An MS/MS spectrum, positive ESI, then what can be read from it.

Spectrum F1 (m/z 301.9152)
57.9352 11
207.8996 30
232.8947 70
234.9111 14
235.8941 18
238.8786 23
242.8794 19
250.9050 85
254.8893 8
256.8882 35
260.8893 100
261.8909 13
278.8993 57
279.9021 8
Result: Likely inorganic or metal-containing ion. (p = 0.80). Elutes at 714 s.

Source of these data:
Species: Homo sapiens
Instrument: Q Exactive
Preparation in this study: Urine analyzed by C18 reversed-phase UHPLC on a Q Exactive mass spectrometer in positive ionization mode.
Material: urine
Method: C18 RP-UHPLC positive mode, Q Exactive
Clinical group: type 1 diabetes
Title: SEED Grants - - Urine
